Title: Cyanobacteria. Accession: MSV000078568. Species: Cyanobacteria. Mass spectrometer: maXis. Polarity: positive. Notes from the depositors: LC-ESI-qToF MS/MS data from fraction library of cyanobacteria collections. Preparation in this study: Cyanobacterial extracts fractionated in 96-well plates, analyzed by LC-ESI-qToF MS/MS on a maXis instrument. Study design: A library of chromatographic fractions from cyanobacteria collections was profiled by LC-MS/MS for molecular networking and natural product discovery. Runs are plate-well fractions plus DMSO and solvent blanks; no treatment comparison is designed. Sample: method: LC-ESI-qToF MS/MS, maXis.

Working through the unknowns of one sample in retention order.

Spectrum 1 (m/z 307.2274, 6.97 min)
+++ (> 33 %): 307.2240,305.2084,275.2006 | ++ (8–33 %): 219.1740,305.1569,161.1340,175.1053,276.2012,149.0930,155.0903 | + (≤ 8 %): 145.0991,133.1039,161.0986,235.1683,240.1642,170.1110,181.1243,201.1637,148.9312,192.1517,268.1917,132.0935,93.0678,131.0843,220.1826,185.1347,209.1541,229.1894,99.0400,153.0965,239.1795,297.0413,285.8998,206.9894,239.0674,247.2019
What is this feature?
Best ion formula, uncertain: C19H31O3+.

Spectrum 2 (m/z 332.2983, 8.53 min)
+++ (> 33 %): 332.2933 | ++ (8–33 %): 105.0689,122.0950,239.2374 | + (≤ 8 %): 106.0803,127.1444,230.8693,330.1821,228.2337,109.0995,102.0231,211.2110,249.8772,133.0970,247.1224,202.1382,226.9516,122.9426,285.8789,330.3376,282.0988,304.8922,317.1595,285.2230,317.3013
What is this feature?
Best ion formula, uncertain: C22H38NO+. This scan alone may not settle the call.

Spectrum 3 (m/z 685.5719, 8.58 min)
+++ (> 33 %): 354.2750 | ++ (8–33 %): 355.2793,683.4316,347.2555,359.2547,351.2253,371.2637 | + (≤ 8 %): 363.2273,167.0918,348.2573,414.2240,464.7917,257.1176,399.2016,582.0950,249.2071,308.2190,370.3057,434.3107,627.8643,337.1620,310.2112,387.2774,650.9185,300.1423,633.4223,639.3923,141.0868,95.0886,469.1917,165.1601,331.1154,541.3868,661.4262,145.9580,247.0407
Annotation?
Best ion formula, uncertain: C44H74N2NaO2+. Another ion of the same compound would help confirm this. (p = 0.53).
Peaks:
- m/z 387.2774 C25H36N2Na+
- m/z 371.2637 C21H36N2NaO2+
- m/z 370.3057 C23H41NNaO+
- m/z 363.2273 C23H32NaO2+
- m/z 351.2253 C22H32NaO2+
- m/z 310.2112 C19H29NNaO+
- m/z 141.0868 C6H14NaO2+

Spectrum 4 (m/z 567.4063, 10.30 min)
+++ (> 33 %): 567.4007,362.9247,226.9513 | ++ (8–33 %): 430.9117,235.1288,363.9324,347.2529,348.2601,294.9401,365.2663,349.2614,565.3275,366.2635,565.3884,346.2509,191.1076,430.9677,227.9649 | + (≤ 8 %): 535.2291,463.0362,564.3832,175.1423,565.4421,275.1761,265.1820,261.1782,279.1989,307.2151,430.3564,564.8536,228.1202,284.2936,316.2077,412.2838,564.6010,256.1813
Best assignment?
Best ion formula, uncertain: C36H55O5+. The call may need more than this one scan. Some main peaks are unassigned, so the spectrum may be mixed.
